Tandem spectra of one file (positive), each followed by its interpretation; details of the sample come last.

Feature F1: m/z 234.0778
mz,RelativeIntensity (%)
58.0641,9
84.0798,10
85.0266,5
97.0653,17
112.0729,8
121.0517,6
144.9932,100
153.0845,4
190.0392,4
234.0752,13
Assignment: C7H17NNaO4S+; most likely C7H17NO4S as [M+Na]+. No structure assigned. Class: Organic sulfonic acids and derivatives. This scan alone may not settle the call. Estimated probability 0.91. RT = 1675 s.
Chance of each structure for C7H17NO4S [M+Na]+: C[N+](C)(CCO)CCCS(=O)(=O)[O-] 0.40 | not listed 0.60
Fragment ions: 58.0641 C3H8N+ | 84.0798 C5H10N+ | 85.0266 C2H6NaO2+ | 97.0653 C6H9O+ | 112.0729 C4H11NNaO+ | 144.9932 C3H6NaO3S+ (C4H11NO lost) | 234.0752 C7H17NNaO4S+ precursor

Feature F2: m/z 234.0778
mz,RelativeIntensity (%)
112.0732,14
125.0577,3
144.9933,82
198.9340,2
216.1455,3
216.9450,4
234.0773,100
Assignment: C7H17NNaO4S+; most likely C7H17NO4S as [M+Na]+. No structure assigned. Class: Organic sulfonic acids and derivatives. Estimated probability 0.86. RT = 1674 s.
Chance of each structure for C7H17NO4S [M+Na]+: C[N+](C)(CCO)CCCS(=O)(=O)[O-] 0.32 | not listed 0.68
Fragment ions: 112.0732 C4H11NNaO+ | 144.9933 C3H6NaO3S+ (C4H11NO lost) | 234.0773 C7H17NNaO4S+ precursor

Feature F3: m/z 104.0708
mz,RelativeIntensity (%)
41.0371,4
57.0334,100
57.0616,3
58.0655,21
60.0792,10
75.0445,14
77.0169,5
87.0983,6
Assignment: [M+H]+ of C4H9NO2; a weak lead is 3-aminoisobutanoic acid, CC(CN)C(=O)O or something close to it. Estimated probability 0.62. RT = 1672 s.
Chance of each structure for C4H9NO2 [M+H]+: 3-aminoisobutanoic acid, CC(CN)C(=O)O 0.36 | not listed 0.64
Fragment ions: 57.0334 C3H5O+ (CH5NO lost) | 58.0655 C3H8N+ (CH2O2 lost) | 75.0445 C3H7O2+ (CH3N lost)

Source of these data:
Source: Mus musculus
MS platform: Agilent 6545 series quadrupole
Preparation in this study: Feces extracted with methanol-water (3:1) with 13C/15N internal standards; ZIC-pHILIC HILIC LC, Agilent 6545 QTOF, positive mode, data-dependent MS/MS, m/z 85-1200.
Mouse group: C
Material: feces
Time: day 0
Strain: C57BL/6
Treatment: naive, no treatment
Data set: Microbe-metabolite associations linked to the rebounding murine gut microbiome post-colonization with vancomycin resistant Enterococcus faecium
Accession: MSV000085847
